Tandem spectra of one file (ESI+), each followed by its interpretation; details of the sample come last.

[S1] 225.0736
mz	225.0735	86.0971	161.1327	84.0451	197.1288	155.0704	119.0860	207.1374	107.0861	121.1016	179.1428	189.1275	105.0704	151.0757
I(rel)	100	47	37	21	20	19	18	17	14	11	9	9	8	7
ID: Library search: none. No confident formula. Fragments with one fitting formula: 84.0451 C4H6NO+. Often a marker: 84.0451 (glutamate or glutamine fragment); isomers are possible. RT = 178 s

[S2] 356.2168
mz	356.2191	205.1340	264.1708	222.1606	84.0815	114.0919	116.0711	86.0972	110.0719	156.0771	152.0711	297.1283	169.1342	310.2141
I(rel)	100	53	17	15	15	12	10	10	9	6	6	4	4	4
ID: Tentative composition C17H30N3O5+. RT = 168 s.
Peak formulas, by exact mass: 84.0815: C5H10N+; 86.0972: C5H12N+; 110.0719: C5H8N3+; 114.0919: C6H12NO+; 116.0711: C5H10NO2+; 152.0711: C8H10NO2+; 156.0771: C6H10N3O2+; 169.1342: C9H17N2O+ loss of C8H13NO4; 205.1340: C12H17N2O+ loss of C5H13NO4; 222.1606: C12H20N3O+ loss of C5H10O4; 264.1708: C14H22N3O2+ loss of C3H8O3; 310.2141: C16H28N3O3+ loss of CH2O2; 356.2191: precursor

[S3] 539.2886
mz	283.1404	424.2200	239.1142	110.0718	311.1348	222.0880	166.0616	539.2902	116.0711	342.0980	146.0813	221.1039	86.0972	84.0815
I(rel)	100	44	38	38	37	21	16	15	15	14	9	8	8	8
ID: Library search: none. No confident formula. Fragments with one fitting formula: 146.0813 C6H12NO3+, 116.0711 C5H10NO2+, 86.0972 C5H12N+, 84.0815 C5H10N+. RT = 184 s

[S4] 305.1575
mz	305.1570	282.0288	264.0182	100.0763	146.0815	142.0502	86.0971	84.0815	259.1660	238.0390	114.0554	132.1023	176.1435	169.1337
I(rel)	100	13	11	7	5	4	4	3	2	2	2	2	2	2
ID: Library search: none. No confident formula. Fragments with one fitting formula: 146.0815 C6H12NO3+, 142.0502 C6H8NO3+, 132.1023 C6H14NO2+, 114.0554 C5H8NO2+, 100.0763 C5H10NO+, 86.0971 C5H12N+, 84.0815 C5H10N+. Often a marker: 86.0971 (leucine or isoleucine immonium), 84.0815 (lysine or pipecolate immonium); isomers are possible. RT = 168 s

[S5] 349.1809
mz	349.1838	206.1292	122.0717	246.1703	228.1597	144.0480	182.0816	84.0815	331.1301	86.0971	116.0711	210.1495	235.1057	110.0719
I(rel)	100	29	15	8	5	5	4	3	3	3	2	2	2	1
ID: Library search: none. No confident formula. Fragments with one fitting formula: 116.0711 C5H10NO2+, 86.0971 C5H12N+, 84.0815 C5H10N+. RT = 188 s

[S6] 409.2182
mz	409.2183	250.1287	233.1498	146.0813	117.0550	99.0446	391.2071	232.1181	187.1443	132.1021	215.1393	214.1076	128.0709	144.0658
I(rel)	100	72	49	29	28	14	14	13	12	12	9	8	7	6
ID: C17H33N2O9+; most likely C17H32N2O9 as [M+H]+. No structure assigned. RT = 169 s.
Peak formulas, by exact mass: 99.0446: C5H7O2+; 117.0550: C5H9O3+; 128.0709: C6H10NO2+; 132.1021: C6H14NO2+; 144.0658: C6H10NO3+; 146.0813: C6H12NO3+; 187.1443: C9H19N2O2+; 214.1076: C10H16NO4+ loss of C7H17NO5; 215.1393: C10H19N2O3+ loss of C7H14O6; 232.1181: C10H18NO5+ loss of C7H15NO4; 233.1498: C10H21N2O4+ loss of C7H12O5; 250.1287: C10H20NO6+ loss of C7H13NO3; 391.2071: C17H31N2O8+ loss of H2O; 409.2183: precursor

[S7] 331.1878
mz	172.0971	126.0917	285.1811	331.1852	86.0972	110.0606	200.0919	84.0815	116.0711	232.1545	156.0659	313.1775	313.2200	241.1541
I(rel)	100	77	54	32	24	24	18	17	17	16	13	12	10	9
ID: Tentative composition C15H27N2O6+. RT = 189 s.
Peak formulas, by exact mass: 84.0815: C5H10N+; 86.0972: C5H12N+; 110.0606: C6H8NO+; 116.0711: C5H10NO2+; 126.0917: C7H12NO+; 156.0659: C7H10NO3+ loss of C8H17NO3; 172.0971: C8H14NO3+ loss of C7H13NO3; 200.0919: C9H14NO4+ loss of C6H13NO2; 232.1545: C11H22NO4+ loss of C4H5NO2; 241.1541: C12H21N2O3+ loss of C3H6O3; 285.1811: C14H25N2O4+ loss of CH2O2; 313.1775: C15H25N2O5+ loss of H2O; 331.1852: precursor

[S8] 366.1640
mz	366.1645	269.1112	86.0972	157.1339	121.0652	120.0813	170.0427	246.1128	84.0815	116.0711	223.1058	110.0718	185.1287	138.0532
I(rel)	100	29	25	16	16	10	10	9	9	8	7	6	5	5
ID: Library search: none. Formula candidates: C15H25N3NaO6+ (100% of fragment height). Fragments with one fitting formula: 157.1339 C8H17N2O+, 121.0652 C8H9O+, 120.0813 C8H10N+, 116.0711 C5H10NO2+, 86.0972 C5H12N+, 84.0815 C5H10N+. Often a marker: 120.0813 (phenylalanine immonium), 86.0972 (leucine or isoleucine immonium), 84.0815 (lysine or pipecolate immonium); isomers are possible. RT = 184 s

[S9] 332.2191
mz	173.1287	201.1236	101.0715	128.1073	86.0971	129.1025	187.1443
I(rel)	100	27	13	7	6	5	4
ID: C15H30N3O5+; most likely C15H29N3O5 as [M+H]+. No structure assigned. RT = 179 s.
Structure candidates for C15H29N3O5 [M+H]+, most likely first: 0.21 Thr-Val-Leu, CC(C)CC(NC(=O)C(NC(=O)C(N)C(C)O)C(C)C)C(=O)O; 0.09 Thr-Val-Ile, CCC(C)C(NC(=O)C(NC(=O)C(N)C(C)O)C(C)C)C(=O)O; 0.70 other
Peak formulas, by exact mass: 86.0971: C5H12N+; 101.0715: C4H9N2O+; 128.1073: C7H14NO+; 129.1025: C6H13N2O+; 173.1287: C8H17N2O2+ loss of C7H13NO3; 201.1236: C9H17N2O3+ loss of C6H13NO2

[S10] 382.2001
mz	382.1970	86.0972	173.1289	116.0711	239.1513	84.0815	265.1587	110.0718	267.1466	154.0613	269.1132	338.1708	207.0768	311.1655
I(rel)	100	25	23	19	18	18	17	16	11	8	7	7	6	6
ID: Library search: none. No confident formula. Fragments with one fitting formula: 173.1289 C8H17N2O2+, 154.0613 C6H8N3O2+, 116.0711 C5H10NO2+, 86.0972 C5H12N+, 84.0815 C5H10N+. Often a marker: 86.0972 (leucine or isoleucine immonium), 84.0815 (lysine or pipecolate immonium); isomers are possible. RT = 190 s

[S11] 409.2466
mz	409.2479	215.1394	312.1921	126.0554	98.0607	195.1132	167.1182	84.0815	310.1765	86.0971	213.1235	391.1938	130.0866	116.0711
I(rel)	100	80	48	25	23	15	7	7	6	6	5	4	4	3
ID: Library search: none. No confident formula. Fragments with one fitting formula: 126.0554 C6H8NO2+, 98.0607 C5H8NO+, 86.0971 C5H12N+, 84.0815 C5H10N+. RT = 186 s

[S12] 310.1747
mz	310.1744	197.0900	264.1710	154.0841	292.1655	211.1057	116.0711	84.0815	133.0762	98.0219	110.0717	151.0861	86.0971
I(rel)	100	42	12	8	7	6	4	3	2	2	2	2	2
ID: C13H25N3NaO4+; most likely C13H25N3O4 as [M+Na]+. No structure assigned. RT = 181 s.
Peak formulas, by exact mass: 84.0815: C5H10N+; 86.0971: C5H12N+; 98.0219: C2H5NNaO2+; 110.0717: C5H8N3+; 116.0711: C5H10NO2+ loss of C8H15N2NaO2; 133.0762: C8H9N2+ loss of C5H16NNaO4; 151.0861: C8H11N2O+ loss of C5H14NNaO3; 154.0841: C6H13NNaO2+ loss of C7H12N2O2; 197.0900: C7H14N2NaO3+ loss of C6H11NO; 211.1057: C8H16N2NaO3+ loss of C5H9NO; 310.1744: precursor

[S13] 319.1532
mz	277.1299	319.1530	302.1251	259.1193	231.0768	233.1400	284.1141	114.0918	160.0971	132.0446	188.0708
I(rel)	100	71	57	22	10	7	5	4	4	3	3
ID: Tentative composition C14H19N6O3+. RT = 175 s.
Peak formulas, by exact mass: 114.0918: C6H12NO+; 160.0971: C7H14NO3+ loss of C7H5N5; 231.0768: C12H11N2O3+ loss of C2H8N4; 233.1400: C12H17N4O+ loss of C2H2N2O2; 259.1193: C13H15N4O2+ loss of CH4N2O; 277.1299: C13H17N4O3+ loss of CH2N2; 284.1141: C14H14N5O2+ loss of H2O + NH3; 302.1251: C14H16N5O3+ loss of NH3; 319.1530: precursor

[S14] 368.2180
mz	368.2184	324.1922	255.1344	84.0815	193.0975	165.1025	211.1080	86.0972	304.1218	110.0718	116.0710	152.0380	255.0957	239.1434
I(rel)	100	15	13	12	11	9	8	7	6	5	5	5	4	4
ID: Tentative composition C18H30N3O5+. RT = 190 s.
Peak formulas, by exact mass: 84.0815: C5H10N+; 86.0972: C5H12N+; 110.0718: C5H8N3+; 116.0710: C5H10NO2+; 165.1025: C9H13N2O+; 193.0975: C10H13N2O2+ loss of C8H17NO3; 211.1080: C10H15N2O3+ loss of C8H15NO2; 239.1434: C17H19O+ loss of CH11N3O4; 255.1344: C12H19N2O4+ loss of C6H11NO; 324.1922: C16H26N3O4+ loss of C2H4O; 368.2184: precursor

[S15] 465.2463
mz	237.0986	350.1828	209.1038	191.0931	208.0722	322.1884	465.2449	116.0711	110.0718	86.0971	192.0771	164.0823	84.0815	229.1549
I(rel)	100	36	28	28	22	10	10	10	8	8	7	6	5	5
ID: Tentative composition C21H33N6O6+. RT = 172 s.
Peak formulas, by exact mass: 84.0815: C5H10N+; 86.0971: C5H12N+; 110.0718: C5H8N3+; 116.0711: C5H10NO2+; 164.0823: C8H10N3O+; 191.0931: C9H11N4O+; 192.0771: C9H10N3O2+; 208.0722: C9H10N3O3+; 209.1038: C9H13N4O2+; 229.1549: C11H21N2O3+; 237.0986: C10H13N4O3+; 322.1884: C15H24N5O3+ loss of C6H9NO3; 350.1828: C16H24N5O4+ loss of C5H9NO2; 465.2449: precursor

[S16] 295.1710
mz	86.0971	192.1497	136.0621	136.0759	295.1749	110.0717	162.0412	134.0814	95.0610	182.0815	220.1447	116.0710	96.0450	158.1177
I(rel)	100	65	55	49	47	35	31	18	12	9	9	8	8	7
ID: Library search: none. No confident formula. Fragments with one fitting formula: 136.0621 C5H6N5+, 116.0710 C5H10NO2+, 95.0610 C5H7N2+, 86.0971 C5H12N+. Often a marker: 136.0621 (protonated adenine), 86.0971 (leucine or isoleucine immonium); isomers are possible. RT = 178 s

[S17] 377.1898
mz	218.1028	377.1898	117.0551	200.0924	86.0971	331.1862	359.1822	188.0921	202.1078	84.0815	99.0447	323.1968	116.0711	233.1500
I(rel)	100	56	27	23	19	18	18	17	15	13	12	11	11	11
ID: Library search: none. No confident formula. Fragments with one fitting formula: 117.0551 C5H9O3+, 116.0711 C5H10NO2+, 99.0447 C5H7O2+, 86.0971 C5H12N+, 84.0815 C5H10N+. Often a marker: 86.0971 (leucine or isoleucine immonium); isomers are possible. RT = 183 s

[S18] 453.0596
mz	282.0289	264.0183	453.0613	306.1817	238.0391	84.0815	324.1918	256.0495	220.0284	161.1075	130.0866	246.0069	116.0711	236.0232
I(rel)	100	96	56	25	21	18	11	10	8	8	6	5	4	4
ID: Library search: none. Formula candidates: C18H17N2O10S+ (80% of fragment height). Fragments with one fitting formula: 161.1075 C10H13N2+, 130.0866 C6H12NO2+, 84.0815 C5H10N+. Often a marker: 84.0815 (lysine or pipecolate immonium); isomers are possible. RT = 172 s

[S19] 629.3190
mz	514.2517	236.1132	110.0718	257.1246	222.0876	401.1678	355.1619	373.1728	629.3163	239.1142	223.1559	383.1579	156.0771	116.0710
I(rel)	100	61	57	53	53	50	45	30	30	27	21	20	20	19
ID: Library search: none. No confident formula. Fragments with one fitting formula: 156.0771 C6H10N3O2+, 116.0710 C5H10NO2+. RT = 185 s

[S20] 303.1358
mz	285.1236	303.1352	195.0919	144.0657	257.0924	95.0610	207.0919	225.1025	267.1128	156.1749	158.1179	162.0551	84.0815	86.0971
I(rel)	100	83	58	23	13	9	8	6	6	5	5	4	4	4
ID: [M+H]+ of C16H18N2O4; best candidate, uncertain: Aspergillspin B, OCC(O)C(O)CC(O)c1nccc2c1[nH]c1ccccc12. RT = 187 s.
Structure candidates for C16H18N2O4 [M+H]+, most likely first: 0.50 Aspergillspin B, OCC(O)C(O)CC(O)c1nccc2c1[nH]c1ccccc12; 0.50 other
Peak formulas, by exact mass: 84.0815: C5H10N+; 95.0610: C5H7N2+; 144.0657: C6H10NO3+ loss of C10H9NO; 162.0551: C9H8NO2+ loss of C7H11NO2; 195.0919: C13H11N2+ loss of C3H8O4; 207.0919: C14H11N2+ loss of C2H8O4; 225.1025: C14H13N2O+ loss of C2H6O3; 257.0924: C14H13N2O3+ loss of C2H6O; 267.1128: C16H15N2O2+ loss of 2 H2O; 285.1236: C16H17N2O3+ loss of H2O; 303.1352: precursor

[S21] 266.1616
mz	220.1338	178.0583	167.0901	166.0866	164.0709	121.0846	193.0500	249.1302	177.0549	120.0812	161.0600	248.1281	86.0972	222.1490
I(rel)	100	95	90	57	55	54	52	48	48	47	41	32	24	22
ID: Tentative composition C11H24NO6+. This spectrum alone may not be enough to confirm it. RT = 175 s

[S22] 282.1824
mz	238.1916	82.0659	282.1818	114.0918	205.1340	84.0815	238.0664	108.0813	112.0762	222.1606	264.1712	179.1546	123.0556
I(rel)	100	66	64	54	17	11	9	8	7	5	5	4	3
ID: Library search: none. Formula candidates: C14H24N3O3+ (90% of fragment height). If right, neutral C14H23N3O3, [M+H]+. Under C14H24N3O3+: fragments: 264.1712 C14H22N3O2+, 238.1916 C13H24N3O+, 222.1606 C12H20N3O+, 205.1340 C12H17N2O+, 114.0918 C6H12NO+, 112.0762 C6H10NO+, 108.0813 C7H10N+, 84.0815 C5H10N+, 82.0659 C5H8N+. RT = 165 s

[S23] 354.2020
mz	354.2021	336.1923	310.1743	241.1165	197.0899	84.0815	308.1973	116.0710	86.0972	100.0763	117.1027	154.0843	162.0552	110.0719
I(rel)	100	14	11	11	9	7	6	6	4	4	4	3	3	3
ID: Tentative composition C15H29N3NaO5+. RT = 179 s.
Peak formulas, by exact mass: 84.0815: C5H10N+; 86.0972: C5H12N+; 100.0763: C5H10NO+; 110.0719: C5H8N3+; 116.0710: C5H10NO2+; 117.1027: C5H13N2O+; 154.0843: C6H13NNaO2+; 162.0552: C9H8NO2+ loss of C6H21N2NaO3; 197.0899: C7H14N2NaO3+ loss of C8H15NO2; 241.1165: C9H18N2NaO4+ loss of C6H11NO; 310.1743: C13H25N3NaO4+ loss of C2H4O; 354.2021: precursor

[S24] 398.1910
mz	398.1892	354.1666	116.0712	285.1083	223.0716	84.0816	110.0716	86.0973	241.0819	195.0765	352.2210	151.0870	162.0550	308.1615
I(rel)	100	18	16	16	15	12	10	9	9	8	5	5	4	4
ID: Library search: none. Formula candidates: C18H28N3O7+ (89% of fragment height). Fragments with one fitting formula: 151.0870 C8H11N2O+, 116.0712 C5H10NO2+, 86.0973 C5H12N+, 84.0816 C5H10N+. Often a marker: 86.0973 (leucine or isoleucine immonium), 84.0816 (lysine or pipecolate immonium); isomers are possible. RT = 167 s

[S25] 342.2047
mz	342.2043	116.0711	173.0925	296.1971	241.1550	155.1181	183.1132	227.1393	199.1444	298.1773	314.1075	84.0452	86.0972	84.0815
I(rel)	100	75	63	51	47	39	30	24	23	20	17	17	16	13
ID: Tentative composition C16H28N3O5+. RT = 174 s.
Peak formulas, by exact mass: 84.0452: C4H6NO+; 84.0815: C5H10N+; 86.0972: C5H12N+; 116.0711: C5H10NO2+; 155.1181: C8H15N2O+ loss of C8H13NO4; 173.0925: C7H13N2O3+ loss of C9H15NO2; 183.1132: C9H15N2O2+ loss of C7H13NO3; 199.1444: C10H19N2O2+ loss of C6H9NO3; 227.1393: C11H19N2O3+ loss of C5H9NO2; 241.1550: C12H21N2O3+ loss of C4H7NO2; 296.1971: C15H26N3O3+ loss of CH2O2; 298.1773: C14H24N3O4+ loss of C2H4O; 342.2043: precursor

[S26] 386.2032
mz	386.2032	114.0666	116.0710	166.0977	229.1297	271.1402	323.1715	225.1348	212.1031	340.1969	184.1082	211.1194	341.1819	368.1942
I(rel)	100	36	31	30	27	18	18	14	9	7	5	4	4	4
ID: C16H28N5O6+; most likely C16H27N5O6 as [M+H]+. No structure assigned. Likely class: Carboxylic acids and derivatives. RT = 173 s.
Peak formulas, by exact mass: 114.0666: C4H8N3O+; 116.0710: C5H10NO2+; 166.0977: C8H12N3O+; 184.1082: C8H14N3O2+; 211.1194: C9H15N4O2+ loss of C7H13NO4; 212.1031: C9H14N3O3+ loss of C7H14N2O3; 229.1297: C9H17N4O3+ loss of C7H11NO3; 271.1402: C11H19N4O4+ loss of C5H9NO2; 323.1715: C15H23N4O4+ loss of CH5NO2; 341.1819: C15H25N4O5+ loss of CH3NO; 368.1942: C16H26N5O5+ loss of H2O; 386.2032: precursor

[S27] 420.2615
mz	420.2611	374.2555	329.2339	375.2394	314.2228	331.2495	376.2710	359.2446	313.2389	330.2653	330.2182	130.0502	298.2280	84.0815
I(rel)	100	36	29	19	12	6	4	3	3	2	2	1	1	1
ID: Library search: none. Formula candidates: C20H38NO8+ (83% of fragment height). Mass differences fit CO2 to 376.2710, CH3NO to 375.2394, CH2O2 to 374.2555. RT = 172 s

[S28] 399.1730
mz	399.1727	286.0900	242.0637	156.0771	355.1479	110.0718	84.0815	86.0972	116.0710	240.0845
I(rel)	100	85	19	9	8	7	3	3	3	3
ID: C16H28N2NaO8+; most likely C16H28N2O8 as [M+Na]+. No structure assigned. Another ion of the same compound would help confirm this. RT = 179 s.
Peak formulas, by exact mass: 242.0637: C8H13NNaO6+ loss of C8H15NO2; 286.0900: C10H17NNaO7+ loss of C6H11NO; 355.1479: C14H24N2NaO7+ loss of C2H4O; 399.1727: precursor

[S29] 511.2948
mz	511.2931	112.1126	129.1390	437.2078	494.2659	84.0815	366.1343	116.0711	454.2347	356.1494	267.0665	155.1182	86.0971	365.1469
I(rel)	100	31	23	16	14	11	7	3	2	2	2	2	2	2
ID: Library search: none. No confident formula. Fragments with one fitting formula: 129.1390 C7H17N2+, 116.0711 C5H10NO2+, 112.1126 C7H14N+, 86.0971 C5H12N+, 84.0815 C5H10N+. Often a marker: 84.0815 (lysine or pipecolate immonium); isomers are possible. RT = 174 s

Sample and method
Organism or sample type: Mus musculus
Instrument: Q Exactive
Preparation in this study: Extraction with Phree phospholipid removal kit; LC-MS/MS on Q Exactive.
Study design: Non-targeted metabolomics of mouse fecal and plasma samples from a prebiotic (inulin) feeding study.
Sample: treatment: inulin prebiotic; extract: Phree phospholipid removal kit; material: feces
Study: Plasma and Fecal Samples
